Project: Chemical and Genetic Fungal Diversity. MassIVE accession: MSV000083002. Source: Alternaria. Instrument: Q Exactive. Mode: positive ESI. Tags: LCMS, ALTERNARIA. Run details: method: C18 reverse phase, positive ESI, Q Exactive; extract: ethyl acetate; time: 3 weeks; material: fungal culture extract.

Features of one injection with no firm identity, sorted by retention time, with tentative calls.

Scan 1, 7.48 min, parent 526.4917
71.085 <2.4> 72.081 <2.6> 89.059 <2.4> 99.080 <2.4> 156.138 <80.0>[C9H18NO+] 157.142 <3.4> 170.154 <4.3>[C10H20NO+] 184.169 <29.8>[C11H22NO+] 200.164 <4.7>[C11H22NO2+] 326.303 <2.0> 354.335 <4.7>[C22H44NO2+ (loss of C9H20N2O)] 508.483 <2.5> 509.467 <3.4>[C31H61N2O3+ (loss of NH3)] 526.493 <100.0>[C31H64N3O3+ precursor]
-> Ion formula probably C31H64N3O3+. A better scan would help confirm this.

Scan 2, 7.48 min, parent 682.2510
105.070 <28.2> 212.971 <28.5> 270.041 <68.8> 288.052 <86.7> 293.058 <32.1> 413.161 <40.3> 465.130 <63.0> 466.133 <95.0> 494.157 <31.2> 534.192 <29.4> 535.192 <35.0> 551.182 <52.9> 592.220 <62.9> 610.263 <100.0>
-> Small ions: 105.070 C8H9+. No formula scored well. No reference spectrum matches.

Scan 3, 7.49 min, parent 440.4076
81.070 <10.1>[C6H9+] 84.044 <10.2>[C4H6NO+] 105.070 <14.7>[C8H9+] 107.085 <12.7>[C8H11+] 145.101 <19.5>[C11H13+] 178.086 <17.6> 196.096 <46.0> 201.163 <100.0>[C15H21+] 283.262 <12.9>[C18H35O2+ (loss of C9H19NO)] 332.185 <12.8> 340.320 <19.9>[C21H42NO2+ (loss of C6H12O)] 382.236 <25.4> 400.247 <46.1> 440.408 <27.8>[C27H54NO3+ precursor]
-> Likely formula C27H53NO3 ([M+H]+, ion C27H54NO3+). A better scan would help confirm this.
Possible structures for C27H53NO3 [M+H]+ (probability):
  CCCCCCCCCCCCCCCC(=O)OCCN1C(C)(C)CC(O)CC1(C)C (in silico) 16%
  not listed 84%

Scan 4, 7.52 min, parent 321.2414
69.070 <2.8>[C5H9+] 71.085 <2.6>[C5H11+] 81.070 <3.4>[C6H9+] 93.070 <2.4>[C7H9+] 95.085 <4.9>[C7H11+] 109.064 <2.8>[C7H9O+] 119.085 <2.3>[C9H11+] 121.101 <3.3> 123.080 <17.0>[C8H11O+ (loss of C12H22O2)] 179.143 <55.8>[C12H19O+ (loss of C8H14O2)] 180.146 <3.8> 265.179 <16.9>[C16H25O3+ (loss of C4H8)] 303.231 <5.2>[C20H31O2+ (loss of H2O)] 321.241 <100.0>[C20H33O3+ precursor]
-> A weak lead: FA 20:4;O, C20H32O3, [M+H]+.

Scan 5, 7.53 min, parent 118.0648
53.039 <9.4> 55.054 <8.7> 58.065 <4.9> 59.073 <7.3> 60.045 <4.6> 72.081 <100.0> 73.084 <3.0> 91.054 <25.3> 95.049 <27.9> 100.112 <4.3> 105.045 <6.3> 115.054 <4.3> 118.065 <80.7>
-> Ion formula probably C8H8N+.

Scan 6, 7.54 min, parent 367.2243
67.054 <2.2> 69.070 <2.5> 81.070 <4.6>[C6H9+] 93.070 <2.0> 95.085 <3.6>[C7H11+] 109.101 <2.4> 169.104 <1.9> 177.052 <79.6>[C8H10NaO3+ (loss of C14H22)] 178.055 <3.7> 198.112 <9.3> 199.115 <7.9> 207.070 <1.9> 218.078 <4.5> 367.223 <100.0>[C22H32NaO3+ precursor]
-> Ion formula probably C22H32NaO3+.
Possible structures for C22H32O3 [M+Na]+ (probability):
  Tricycloalternarene 4a, COC1CCC(=O)C2=C1OC1(C)CC=C(C(C)CCC=C(C)C)C1C2 18%
  Tricycloalternarene 4b, COC1CCC2=C(CC3C(C(C)CCC=C(C)C)=CCC3(C)O2)C1=O 16%
  not listed 66%

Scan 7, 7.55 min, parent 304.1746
98.024 <9.4> 113.059 <100.0>[C6H9O2+ (loss of C8H17NO4)] 135.117 <9.3>[C10H15+ (loss of C4H11NO6)] 138.055 <4.5> 144.065 <7.0> 149.132 <8.4>[C11H17+ (loss of C3H9NO6)] 152.070 <5.2>[C8H10NO2+ (loss of C6H16O4)] 156.065 <5.8>[C7H10NO3+ (loss of C7H16O3)] 161.132 <14.1>[C12H17+ (loss of C2H9NO6)] 170.081 <6.1>[C8H12NO3+ (loss of C6H14O3)] 258.148 <7.3> 259.152 <18.2> 286.144 <5.2> 286.180 <8.2>
-> Tentatively C=C(C)C(=O)OCCOCCOCCOC(=O)C(=C)C (C14H22O6, [M+NH4]+).
Possible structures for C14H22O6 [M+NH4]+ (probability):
  C=C(C)C(=O)OCCOCCOCCOC(=O)C(=C)C 60%
  not listed 40%

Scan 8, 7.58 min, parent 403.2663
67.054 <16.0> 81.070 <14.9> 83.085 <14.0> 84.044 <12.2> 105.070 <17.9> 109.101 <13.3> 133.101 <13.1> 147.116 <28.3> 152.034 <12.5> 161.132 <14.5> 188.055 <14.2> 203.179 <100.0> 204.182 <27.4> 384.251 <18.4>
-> Small ions: 161.132 C12H17+, 147.116 C11H15+, 133.101 C10H13+, 109.101 C8H13+, 105.070 C8H9+, 84.044 C4H6NO+, 83.085 C6H11+, 81.070 C6H9+, 67.054 C5H7+. No formula scored well. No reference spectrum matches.

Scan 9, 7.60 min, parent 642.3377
105.070 <3.0> 107.049 <10.3>[C7H7O+] 133.065 <10.6>[C9H9O+] 135.080 <96.0>[C9H11O+] 136.084 <4.4> 147.080 <6.3>[C10H11O+] 159.080 <3.7> 161.096 <10.0>[C11H13O+] 173.096 <12.2>[C12H13O+] 189.091 <3.5> 191.106 <100.0>[C12H15O2+ (piece *C(C)(C)c1ccc(OCC2CO2)cc1)] 192.110 <6.7> 325.179 <7.6>[C21H25O3+] 475.246 <7.7>[C30H35O5+ (loss of C9H13NO2)]
-> Likely CC(C)(c1ccc(OCC(O)COc2ccc(C(C)(C)c3ccc(OCC4CO4)cc3)cc2)cc1)c1ccc(OCC2CO2)cc1 (C39H44O7, [M+NH4]+). Likely class: Benzene and substituted derivatives.
Possible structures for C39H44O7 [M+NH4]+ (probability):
  CC(C)(c1ccc(OCC(O)COc2ccc(C(C)(C)c3ccc(OCC4CO4)cc3)cc2)cc1)c1ccc(OCC2CO2)cc1 70%
  not listed 30%

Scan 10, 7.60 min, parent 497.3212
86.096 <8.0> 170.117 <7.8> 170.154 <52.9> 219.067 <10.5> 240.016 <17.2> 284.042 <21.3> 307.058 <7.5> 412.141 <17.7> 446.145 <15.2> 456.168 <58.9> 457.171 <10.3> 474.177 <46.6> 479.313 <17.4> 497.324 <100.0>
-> Small ions: 170.154 C10H20NO+, 170.117 C9H16NO2+, 86.096 C5H12N+. No formula scored well. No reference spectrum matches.

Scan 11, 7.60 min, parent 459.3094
57.070 <20.7>[C4H9+] 69.070 <100.0>[C5H9+] 70.073 <3.2> 81.070 <9.7>[C6H9+] 83.085 <31.5>[C6H11+] 109.065 <4.9>[C7H9O+] 125.132 <38.8>[C9H17+] 127.075 <29.2>[C7H11O2+] 163.111 <3.3> 191.106 <9.5>[C12H15O2+] 245.153 <9.3>[C16H21O2+] 315.231 <87.6>[C21H31O2+ (loss of C7H12O3)] 316.234 <11.6> 333.242 <5.8>[C21H33O3+ (loss of C7H10O2)]
-> Tentatively Chaxine B, CC(C)C(C)C=CC(C)C1CCC2C(=CC(=O)OC3(C)CCC(O)CC3=O)C(=O)CCC21C or a related isomer (C28H42O5, [M+H]+).
Possible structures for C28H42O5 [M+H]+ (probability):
  Chaxine B, CC(C)C(C)C=CC(C)C1CCC2C(=CC(=O)OC3(C)CCC(O)CC3=O)C(=O)CCC21C 38%
  CC(C)C(C)C=CC(C)C1CCC2C(=CC(=O)OC3CCC(C)(O)C(=O)C3)C(=O)CCC21C 22%
  not listed 40%

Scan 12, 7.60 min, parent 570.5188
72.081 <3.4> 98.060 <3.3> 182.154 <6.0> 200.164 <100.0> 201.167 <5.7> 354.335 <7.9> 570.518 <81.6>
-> Ranked ion formulas (unconfirmed): C33H68N3O4+ (score 0.28, explains 92%). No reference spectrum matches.

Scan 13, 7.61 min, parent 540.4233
57.070 <4.3>[C4H9+] 81.070 <13.1>[C6H9+] 84.081 <5.9>[C5H10N+] 102.091 <22.8>[C5H12NO+] 123.117 <33.4>[C9H15+] 127.112 <5.2>[C8H15O+] 170.154 <6.3>[C10H20NO+] 184.169 <100.0>[C11H22NO+] 198.185 <24.6>[C12H24NO+] 200.164 <13.6>[C11H22NO2+] 283.262 <38.1>[C18H35O2+] 340.320 <91.8>[C21H42NO2+] 341.324 <9.2> 540.425 <40.1>[C31H58NO6+ precursor]
-> Likely formula C31H57NO6 ([M+H]+, ion C31H58NO6+).
Possible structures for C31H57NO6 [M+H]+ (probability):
  CCCCCCCCCCCCCCCC(=O)OCCN1C(C)(C)CC(OC(=O)CCC(=O)O)CC1(C)C (in silico) 15%
  not listed 85%

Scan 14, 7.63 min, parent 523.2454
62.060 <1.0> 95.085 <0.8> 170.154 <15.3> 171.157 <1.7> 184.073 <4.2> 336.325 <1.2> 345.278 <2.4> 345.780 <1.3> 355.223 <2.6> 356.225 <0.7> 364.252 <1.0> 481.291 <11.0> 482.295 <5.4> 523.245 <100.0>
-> Ion formula probably C29H40KO6+. Another ion of the same compound would help confirm this.

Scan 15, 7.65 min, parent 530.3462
57.070 <5.0>[C4H9+] 69.070 <3.6> 85.065 <11.4>[C5H9O+] 91.054 <5.8>[C7H7+] 111.080 <7.2>[C7H11O+] 127.075 <5.9>[C7H11O2+] 133.101 <100.0>[C10H13+] 134.104 <5.4> 147.080 <3.8> 149.096 <23.9>[C10H13O+] 153.091 <9.2>[C9H13O2+] 171.101 <19.4>[C9H15O3+] 189.112 <18.4>[C9H17O4+] 225.109 <11.2>
-> Likely formula C31H44O6 ([M+NH4]+, ion C31H48NO6+).

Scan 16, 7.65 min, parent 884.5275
85.065 <7.3>[C5H9O+] 91.054 <7.1>[C7H7+] 111.080 <6.5>[C7H11O+] 127.075 <5.7>[C7H11O2+] 133.101 <100.0>[C10H13+] 134.104 <5.5> 149.096 <21.9>[C10H13O+] 153.091 <7.6>[C9H13O2+] 171.101 <16.5>[C9H15O3+] 189.112 <13.0>[C9H17O4+] 201.163 <18.5>[C15H21+] 451.114 <5.0> 595.246 <5.3> 666.294 <4.8>
-> Likely formula C24H35NO6 ([2M+NH4]+, ion C48H74N3O12+). Another ion of the same compound would help confirm this.

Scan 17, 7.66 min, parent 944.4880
107.049 <9.9>[C7H7O+] 133.064 <4.3>[C9H9O+] 135.080 <100.0>[C9H11O+] 136.083 <3.6> 147.080 <3.5> 161.096 <3.1> 173.096 <18.3>[C12H13O+] 191.106 <29.2>[C12H15O2+] 209.117 <35.3>[C12H17O3+] 285.148 <2.8> 325.179 <13.9>[C21H25O3+] 419.221 <2.4> 475.246 <2.8> 493.257 <6.8>[C30H37O6+]
-> Likely formula C57H66O11 ([M+NH4]+, ion C57H70NO11+).
Possible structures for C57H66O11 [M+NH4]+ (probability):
  CC(C)(c1ccc(OCC(O)CO)cc1)c1ccc(OCC(O)COc2ccc(C(C)(C)c3ccc(OCC(O)COc4ccc(C(C)(C)c5ccc(OCC6CO6)cc5)cc4)cc3)cc2)cc1 (in silico) 16%
  not listed 84%

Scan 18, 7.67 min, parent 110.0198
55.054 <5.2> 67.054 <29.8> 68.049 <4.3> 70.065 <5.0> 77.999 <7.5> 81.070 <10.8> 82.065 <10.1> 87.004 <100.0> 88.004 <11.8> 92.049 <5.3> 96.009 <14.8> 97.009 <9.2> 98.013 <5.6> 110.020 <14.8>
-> Likely magnesium adduct ion: MgC2H4N3O+. A better scan would help confirm this.

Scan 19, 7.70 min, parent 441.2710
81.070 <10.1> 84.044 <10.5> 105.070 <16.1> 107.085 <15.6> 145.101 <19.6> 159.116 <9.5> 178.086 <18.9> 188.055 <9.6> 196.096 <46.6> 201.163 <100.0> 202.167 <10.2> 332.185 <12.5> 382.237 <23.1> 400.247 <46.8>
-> Small ions: 159.116 C12H15+, 145.101 C11H13+, 107.085 C8H11+, 105.070 C8H9+, 84.044 C4H6NO+, 81.070 C6H9+. No formula scored well. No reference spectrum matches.

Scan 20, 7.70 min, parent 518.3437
107.010 <3.0>[C4H4NaO2+] 108.078 <3.4>[C5H11NNa+] 125.021 <2.7>[C4H6NaO3+] 152.068 <17.8>[C6H11NNaO2+] 154.083 <4.6>[C6H13NNaO2+] 192.099 <12.3>[C9H15NNaO2+] 220.094 <2.3>[C10H15NNaO3+] 236.089 <0.8>[C10H15NNaO4+] 238.104 <8.4>[C10H17NNaO4+] 305.244 <4.8>[C18H34NaO2+] 321.238 <0.9>[C18H34NaO3+ (loss of C10H15NO3)] 434.323 <11.7>[C24H45NNaO4+ (loss of C4H4O2)] 435.326 <1.4> 518.344 <100.0>[C28H49NNaO6+ precursor]
-> Likely formula C28H49NO6 ([M+Na]+, ion C28H49NNaO6+).

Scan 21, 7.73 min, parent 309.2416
67.054 <30.5>[C5H7+] 69.070 <21.5>[C5H9+] 71.085 <28.0>[C5H11+] 81.070 <40.6>[C6H9+] 93.070 <32.5>[C7H9+] 95.085 <26.9>[C7H11+] 99.080 <29.0>[C6H11O+] 107.085 <25.7>[C8H11+] 121.101 <22.1> 133.101 <22.0>[C10H13+ (loss of C9H20O3)] 151.111 <35.8>[C10H15O+ (loss of C9H18O2)] 161.132 <21.4>[C12H17+ (loss of C7H16O3)] 179.143 <23.9>[C12H19O+ (loss of C7H14O2)] 277.215 <100.0>[C18H29O2+ (loss of CH4O)]
-> Likely the lipid FA 18:3;O methyl ester (C19H32O3, [M+H]+).

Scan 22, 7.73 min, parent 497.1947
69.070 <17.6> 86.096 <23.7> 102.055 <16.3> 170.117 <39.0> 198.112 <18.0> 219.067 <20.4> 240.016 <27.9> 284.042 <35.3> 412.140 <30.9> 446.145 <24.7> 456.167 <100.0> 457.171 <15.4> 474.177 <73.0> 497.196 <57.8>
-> Small ions: 170.117 C9H16NO2+, 102.055 C4H8NO2+, 86.096 C5H12N+, 69.070 C5H9+. No formula scored well. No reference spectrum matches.

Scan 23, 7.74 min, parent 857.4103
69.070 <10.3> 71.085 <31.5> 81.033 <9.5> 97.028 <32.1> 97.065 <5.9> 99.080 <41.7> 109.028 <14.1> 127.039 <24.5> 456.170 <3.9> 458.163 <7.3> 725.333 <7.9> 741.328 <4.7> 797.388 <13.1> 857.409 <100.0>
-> Losses from the precursor: C2H4O2 to 797.388. Small ions: 127.039 C6H7O3+, 109.028 C6H5O2+, 99.080 C6H11O+, 97.065 C6H9O+, 97.028 C5H5O2+, 81.033 C5H5O+, 71.085 C5H11+, 69.070 C5H9+. No formula scored well. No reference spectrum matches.

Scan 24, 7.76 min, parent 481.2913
70.030 <0.8> 81.070 <0.9> 95.086 <1.2> 109.101 <0.8> 194.118 <1.3> 199.133 <0.9> 306.278 <0.9> 355.223 <37.5>[C21H32NaO3+ (loss of C7H10O2)] 356.227 <5.5> 396.248 <1.7> 413.181 <1.9> 414.185 <1.6> 437.200 <0.8> 481.291 <100.0>[C28H42NaO5+ precursor]
-> Likely formula C28H42O5 ([M+Na]+, ion C28H42NaO5+). Likely class: Prenol lipids.
Possible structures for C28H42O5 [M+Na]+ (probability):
  Chaxine B, CC(C)C(C)C=CC(C)C1CCC2C(=CC(=O)OC3(C)CCC(O)CC3=O)C(=O)CCC21C 30%
  CC(C)C(C)C=CC(C)C1CCC2C(=CC(=O)OC3CCC(C)(O)C(=O)C3)C(=O)CCC21C 5%
  not listed 65%

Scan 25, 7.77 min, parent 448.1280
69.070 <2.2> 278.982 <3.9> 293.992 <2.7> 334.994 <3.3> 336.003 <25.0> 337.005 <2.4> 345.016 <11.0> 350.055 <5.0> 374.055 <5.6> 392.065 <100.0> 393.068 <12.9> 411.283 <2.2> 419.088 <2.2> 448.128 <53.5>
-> Reads as metal adduct ion.

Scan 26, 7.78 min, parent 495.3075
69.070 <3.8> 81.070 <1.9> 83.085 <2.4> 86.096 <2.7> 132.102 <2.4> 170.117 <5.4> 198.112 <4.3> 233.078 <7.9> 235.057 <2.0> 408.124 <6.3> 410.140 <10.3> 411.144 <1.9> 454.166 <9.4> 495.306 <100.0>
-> Small ions: 170.117 C9H16NO2+, 132.102 C6H14NO2+, 86.096 C5H12N+, 83.085 C6H11+, 81.070 C6H9+, 69.070 C5H9+. No formula scored well. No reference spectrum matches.

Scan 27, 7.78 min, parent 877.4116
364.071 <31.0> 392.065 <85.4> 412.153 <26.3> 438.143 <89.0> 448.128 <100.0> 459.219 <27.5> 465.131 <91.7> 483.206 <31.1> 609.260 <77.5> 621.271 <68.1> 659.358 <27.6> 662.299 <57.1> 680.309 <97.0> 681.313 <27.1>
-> No formula scored well. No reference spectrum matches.

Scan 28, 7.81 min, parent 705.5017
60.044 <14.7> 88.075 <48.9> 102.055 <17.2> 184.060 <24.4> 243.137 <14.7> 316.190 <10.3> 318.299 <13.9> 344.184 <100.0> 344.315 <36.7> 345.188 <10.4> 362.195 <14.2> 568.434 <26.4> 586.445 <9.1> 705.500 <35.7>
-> Small ions: 102.055 C4H8NO2+, 88.075 C4H10NO+, 60.044 C2H6NO+. Ranked ion formulas (unconfirmed): C40H69N2O8+ (score 0.27, explains 96%). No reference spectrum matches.

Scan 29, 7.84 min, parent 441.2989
69.070 <15.1>[C5H9+] 81.070 <12.7>[C6H9+] 84.044 <10.7> 93.070 <10.3>[C7H9+] 105.070 <16.2>[C8H9+] 107.085 <16.6>[C8H11+] 145.101 <21.1>[C11H13+] 178.086 <19.4> 196.096 <48.5> 201.163 <100.0>[C15H21+] 219.101 <20.6>[C13H15O3+] 332.185 <11.7> 382.236 <21.9> 400.247 <41.9>
-> The ion is C28H41O4+. A better scan would help confirm this.
